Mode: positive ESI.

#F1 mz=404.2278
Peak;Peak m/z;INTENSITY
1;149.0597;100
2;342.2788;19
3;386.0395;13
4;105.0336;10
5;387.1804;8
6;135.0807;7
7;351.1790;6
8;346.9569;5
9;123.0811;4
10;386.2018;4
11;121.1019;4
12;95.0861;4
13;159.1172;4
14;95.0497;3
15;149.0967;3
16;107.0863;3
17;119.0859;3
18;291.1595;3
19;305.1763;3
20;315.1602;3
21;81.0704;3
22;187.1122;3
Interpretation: [M+NH4]+ of C19H30O8; a weak lead is O=C(OCCOCCOCCOCCOCCOCCO)c1ccccc1 or something close to it. Class: Benzene and substituted derivatives. Estimated probability 0.51. tR 399 s.
Peak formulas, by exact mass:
- 149.0597: C9H9O2+
- 135.0807: C9H11O+
- 123.0811: C8H11O+
- 105.0336: C7H5O+
Candidates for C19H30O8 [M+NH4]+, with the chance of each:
- O=C(OCCOCCOCCOCCOCCOCCO)c1ccccc1 38%
- none of these 62%

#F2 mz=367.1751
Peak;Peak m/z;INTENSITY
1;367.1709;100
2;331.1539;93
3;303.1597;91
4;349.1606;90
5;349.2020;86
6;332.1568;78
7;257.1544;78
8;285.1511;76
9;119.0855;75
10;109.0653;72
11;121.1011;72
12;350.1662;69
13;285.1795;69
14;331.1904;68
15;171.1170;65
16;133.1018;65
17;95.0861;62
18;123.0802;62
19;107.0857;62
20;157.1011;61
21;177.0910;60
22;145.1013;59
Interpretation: Tentative composition C19H27O7+. Estimated probability 0.87. tR 406 s.
Peak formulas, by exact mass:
- 331.1539: C19H23O5+ loss of 2 H2O
- 303.1597: C18H23O4+ loss of CH2O2 + H2O
- 257.1544: C17H21O2+
- 177.0910: C11H13O2+
- 171.1170: C13H15+
- 157.1011: C12H13+
- 145.1013: C11H13+
- 133.1018: C10H13+
- 123.0802: C8H11O+
- 121.1011: C9H13+
- 119.0855: C9H11+
- 109.0653: C7H9O+
- 107.0857: C8H11+
- 95.0861: C7H11+

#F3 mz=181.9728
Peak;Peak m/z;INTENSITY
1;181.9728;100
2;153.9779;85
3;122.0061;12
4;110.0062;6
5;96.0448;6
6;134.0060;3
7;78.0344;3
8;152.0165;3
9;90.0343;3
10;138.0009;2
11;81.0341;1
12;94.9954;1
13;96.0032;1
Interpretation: Likely formula C7H3NOS2 ([M+H]+, ion C7H4NOS2+). Estimated probability 0.78. tR 453 s.
Peak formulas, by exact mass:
- 181.9728: C7H4NOS2+ (precursor)
- 153.9779: C6H4NS2+ loss of CO
- 134.0060: C7H4NS+ loss of OS
- 122.0061: C6H4NS+ loss of COS
- 110.0062: C5H4NS+ loss of C2OS

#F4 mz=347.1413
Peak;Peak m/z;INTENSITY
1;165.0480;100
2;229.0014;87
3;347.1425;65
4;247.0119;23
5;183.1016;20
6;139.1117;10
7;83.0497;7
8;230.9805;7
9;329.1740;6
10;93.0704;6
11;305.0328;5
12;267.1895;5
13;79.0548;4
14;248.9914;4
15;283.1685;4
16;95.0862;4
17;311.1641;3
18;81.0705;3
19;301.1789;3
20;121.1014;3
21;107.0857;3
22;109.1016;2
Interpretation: Fragments with one fitting formula: 139.1117 C9H15O+, 93.0704 C7H9+, 83.0497 C5H7O+. tR 438 s.

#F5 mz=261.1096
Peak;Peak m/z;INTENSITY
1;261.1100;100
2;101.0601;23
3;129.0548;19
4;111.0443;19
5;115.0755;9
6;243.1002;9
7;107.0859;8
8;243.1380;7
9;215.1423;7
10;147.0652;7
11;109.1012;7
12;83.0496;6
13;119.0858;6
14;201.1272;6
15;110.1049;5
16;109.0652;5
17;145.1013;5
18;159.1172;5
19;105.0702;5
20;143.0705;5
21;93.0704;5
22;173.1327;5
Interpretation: Likely formula C13H18O4 ([M+Na]+, ion C13H18NaO4+). Estimated probability 0.87. tR 454 s.
Peak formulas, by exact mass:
- 261.1100: C13H18NaO4+ (precursor)
- 243.1002: C13H16NaO3+ loss of H2O
- 159.1172: C12H15+
- 147.0652: C6H11O4+
- 145.1013: C11H13+
- 143.0705: C7H11O3+
- 129.0548: C6H9O3+
- 119.0858: C9H11+
- 115.0755: C6H11O2+
- 111.0443: C6H7O2+
- 109.1012: C8H13+
- 109.0652: C7H9O+
- 107.0859: C8H11+
- 105.0702: C8H9+
- 101.0601: C5H9O2+
- 93.0704: C7H9+
- 83.0496: C5H7O+

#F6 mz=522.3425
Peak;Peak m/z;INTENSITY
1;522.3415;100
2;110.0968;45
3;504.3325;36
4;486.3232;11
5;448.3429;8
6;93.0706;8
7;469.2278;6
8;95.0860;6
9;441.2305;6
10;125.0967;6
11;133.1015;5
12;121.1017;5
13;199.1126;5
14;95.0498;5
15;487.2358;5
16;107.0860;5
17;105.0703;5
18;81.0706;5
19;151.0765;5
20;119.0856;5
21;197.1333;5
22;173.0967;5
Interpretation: Likely formula C29H47NO7 ([M+H]+, ion C29H48NO7+). Estimated probability 0.82. tR 401 s.
Peak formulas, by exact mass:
- 522.3415: C29H48NO7+ (precursor)
- 504.3325: C29H46NO6+ loss of H2O
- 486.3232: C29H44NO5+ loss of 2 H2O
- 448.3429: C27H46NO4+ loss of C2H2O3
- 199.1126: C14H15O+
- 197.1333: C15H17+
- 173.0967: C12H13O+
- 133.1015: C10H13+
- 125.0967: C8H13O+
- 121.1017: C9H13+
- 119.0856: C9H11+
- 110.0968: C7H12N+
- 107.0860: C8H11+
- 105.0703: C8H9+
- 95.0860: C7H11+
- 95.0498: C6H7O+
- 93.0706: C7H9+
- 81.0706: C6H9+

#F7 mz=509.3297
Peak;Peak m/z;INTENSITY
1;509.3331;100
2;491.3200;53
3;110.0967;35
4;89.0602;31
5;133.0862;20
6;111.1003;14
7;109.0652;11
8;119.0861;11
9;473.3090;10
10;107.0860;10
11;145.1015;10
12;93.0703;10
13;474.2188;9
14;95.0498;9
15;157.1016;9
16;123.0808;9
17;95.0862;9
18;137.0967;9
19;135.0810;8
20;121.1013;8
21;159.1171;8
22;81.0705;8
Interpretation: Tentative composition C28H46NO7+. What was isolated is the M+1 isotope of that ion. Estimated probability 0.74. tR 377 s.

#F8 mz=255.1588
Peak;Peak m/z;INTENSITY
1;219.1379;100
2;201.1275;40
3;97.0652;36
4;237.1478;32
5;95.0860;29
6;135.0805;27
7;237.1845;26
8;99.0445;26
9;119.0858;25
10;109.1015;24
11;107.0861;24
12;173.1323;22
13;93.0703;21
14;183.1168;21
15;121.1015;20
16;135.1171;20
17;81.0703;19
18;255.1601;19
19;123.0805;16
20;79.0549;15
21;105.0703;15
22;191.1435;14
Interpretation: Likely formula C14H22O4 ([M+H]+, ion C14H23O4+). Estimated probability 0.79. tR 462 s.
Peak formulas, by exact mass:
- 255.1601: C14H23O4+ (precursor)
- 237.1478: C14H21O3+ loss of H2O
- 219.1379: C14H19O2+ loss of 2 H2O
- 201.1275: C14H17O+ loss of 3 H2O
- 191.1435: C13H19O+ loss of CH2O2 + H2O
- 183.1168: C14H15+ loss of H8O4
- 173.1323: C13H17+ loss of CH6O4
- 135.1171: C10H15+
- 135.0805: C9H11O+
- 123.0805: C8H11O+
- 121.1015: C9H13+
- 119.0858: C9H11+
- 109.1015: C8H13+
- 107.0861: C8H11+
- 105.0703: C8H9+
- 99.0445: C5H7O2+
- 97.0652: C6H9O+
- 95.0860: C7H11+
- 93.0703: C7H9+
- 81.0703: C6H9+
- 79.0549: C6H7+

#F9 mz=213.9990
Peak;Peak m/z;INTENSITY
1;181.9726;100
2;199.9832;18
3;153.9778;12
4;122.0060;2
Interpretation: Likely formula C8H7NO2S2 ([M+H]+, ion C8H8NO2S2+). Estimated probability 0.81. tR 453 s.
Peak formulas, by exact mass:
- 199.9832: C7H6NO2S2+ loss of CH2
- 181.9726: C7H4NOS2+ loss of CH4O
- 153.9778: C6H4NS2+ loss of C2H4O2

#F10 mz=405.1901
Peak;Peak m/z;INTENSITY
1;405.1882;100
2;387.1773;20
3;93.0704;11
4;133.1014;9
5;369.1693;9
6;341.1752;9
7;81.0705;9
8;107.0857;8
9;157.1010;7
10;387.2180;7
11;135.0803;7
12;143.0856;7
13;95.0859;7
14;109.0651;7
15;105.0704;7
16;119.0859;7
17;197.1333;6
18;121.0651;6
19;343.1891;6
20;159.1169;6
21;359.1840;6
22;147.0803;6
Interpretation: Neutral losses: 2 H2O to 369.1693, CH2O2 + H2O to 341.1752. Fragments with one fitting formula: 159.1169 C12H15+, 157.1010 C12H13+, 147.0803 C10H11O+, 143.0856 C11H11+, 135.0803 C9H11O+, 133.1014 C10H13+, 121.0651 C8H9O+, 119.0859 C9H11+, 109.0651 C7H9O+, 107.0857 C8H11+, 105.0704 C8H9+, 95.0859 C7H11+, 93.0704 C7H9+. tR 406 s.

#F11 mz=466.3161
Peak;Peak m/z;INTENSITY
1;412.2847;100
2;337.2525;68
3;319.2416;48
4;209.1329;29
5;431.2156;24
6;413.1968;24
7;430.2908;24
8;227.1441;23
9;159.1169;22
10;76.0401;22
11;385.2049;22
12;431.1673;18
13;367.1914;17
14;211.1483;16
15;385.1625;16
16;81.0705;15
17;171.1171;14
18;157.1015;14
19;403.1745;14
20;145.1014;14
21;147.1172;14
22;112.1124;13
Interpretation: Likely glycocholic acid, CC(CCC(=O)NCC(=O)O)C1CCC2C3C(O)CC4CC(O)CCC4(C)C3CC(O)C12C (C26H43NO6, [M+H]+). Class: Steroids and steroid derivatives. Estimated probability 0.73. tR 394 s.
Peak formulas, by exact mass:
- 412.2847: C26H38NO3+ loss of 3 H2O
- 337.2525: C24H33O+
- 319.2416: C24H31+
- 227.1441: C16H19O+
- 211.1483: C16H19+
- 209.1329: C16H17+
- 171.1171: C13H15+
- 159.1169: C12H15+
- 157.1015: C12H13+
- 147.1172: C11H15+
- 145.1014: C11H13+
- 112.1124: C7H14N+
- 81.0705: C6H9+
- 76.0401: C2H6NO2+
Candidates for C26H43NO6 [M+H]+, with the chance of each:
- glycocholic acid, CC(CCC(=O)NCC(=O)O)C1CCC2C3C(O)CC4CC(O)CCC4(C)C3CC(O)C12C 73%
- CC(CCC(=O)NCC(=O)O)C1CCC2C3(O)CCC4CC(O)CCC4(C)C3CC(O)C12C 3%
- none of these 24%

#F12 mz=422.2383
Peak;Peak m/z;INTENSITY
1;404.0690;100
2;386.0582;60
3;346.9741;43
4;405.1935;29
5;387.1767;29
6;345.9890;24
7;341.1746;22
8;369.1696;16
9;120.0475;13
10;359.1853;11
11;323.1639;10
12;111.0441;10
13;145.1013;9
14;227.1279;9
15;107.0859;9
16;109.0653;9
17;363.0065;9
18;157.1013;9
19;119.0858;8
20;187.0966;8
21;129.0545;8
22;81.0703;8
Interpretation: Fragments with one fitting formula: 157.1013 C12H13+, 145.1013 C11H13+, 129.0545 C6H9O3+, 119.0858 C9H11+, 111.0441 C6H7O2+, 109.0653 C7H9O+, 107.0859 C8H11+, 81.0703 C6H9+. tR 416 s.

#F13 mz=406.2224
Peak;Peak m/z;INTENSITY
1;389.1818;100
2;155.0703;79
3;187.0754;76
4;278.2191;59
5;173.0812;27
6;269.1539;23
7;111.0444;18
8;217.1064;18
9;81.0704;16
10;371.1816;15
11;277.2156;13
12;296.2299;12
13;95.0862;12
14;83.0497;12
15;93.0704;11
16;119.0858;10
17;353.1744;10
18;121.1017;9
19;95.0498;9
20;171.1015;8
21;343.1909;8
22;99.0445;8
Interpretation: Tentative composition C22H32NO6+. Estimated probability 0.60. tR 450 s.
Peak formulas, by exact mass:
- 353.1744: C22H25O4+ loss of 2 H2O + NH3
- 343.1909: C21H27O4+ loss of CH5NO2
- 277.2156: C18H29O2+
- 269.1539: C18H21O2+
- 217.1064: C10H17O5+
- 187.0754: C12H11O2+
- 173.0812: C8H13O4+
- 171.1015: C9H15O3+
- 155.0703: C8H11O3+
- 121.1017: C9H13+
- 119.0858: C9H11+
- 111.0444: C6H7O2+
- 99.0445: C5H7O2+
- 95.0862: C7H11+
- 95.0498: C6H7O+
- 93.0704: C7H9+
- 83.0497: C5H7O+
- 81.0704: C6H9+

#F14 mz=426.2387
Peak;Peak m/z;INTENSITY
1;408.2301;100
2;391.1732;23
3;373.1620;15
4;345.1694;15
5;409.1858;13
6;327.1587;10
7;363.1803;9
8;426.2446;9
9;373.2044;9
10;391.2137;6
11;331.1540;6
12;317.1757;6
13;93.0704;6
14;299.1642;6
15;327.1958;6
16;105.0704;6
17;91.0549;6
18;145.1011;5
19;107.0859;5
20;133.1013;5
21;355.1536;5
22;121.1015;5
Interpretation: Formula candidates: C22H37NO5P+ (68% of fragment height). The first would be C22H36NO5P as [M+H]+. If C22H37NO5P+: peaks explained: 408.2301 C22H35NO4P+, 145.1011 C11H13+, 133.1013 C10H13+, 121.1015 C9H13+, 107.0859 C8H11+, 105.0704 C8H9+, 93.0704 C7H9+, 91.0549 C7H7+. tR 404 s.

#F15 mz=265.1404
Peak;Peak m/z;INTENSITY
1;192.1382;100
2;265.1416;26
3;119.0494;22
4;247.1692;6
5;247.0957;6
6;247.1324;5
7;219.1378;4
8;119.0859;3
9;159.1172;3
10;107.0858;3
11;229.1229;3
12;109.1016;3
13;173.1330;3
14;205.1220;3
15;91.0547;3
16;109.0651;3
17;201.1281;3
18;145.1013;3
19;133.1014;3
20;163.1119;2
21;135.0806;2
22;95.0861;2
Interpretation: Tentative composition C13H22NaO4+. Some main peaks are unassigned, so the spectrum may be mixed. tR 469 s.

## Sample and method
Source given for the study: environmental samples
Mass spectrometer: Q Exactive
Material: seawater dissolved organic matter
Method: C18 reverse phase, Q Exactive
Setting: reef
Extract: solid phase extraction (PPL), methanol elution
Depth (m): 10
Study: DOM samples from Aruba 2019
Accession: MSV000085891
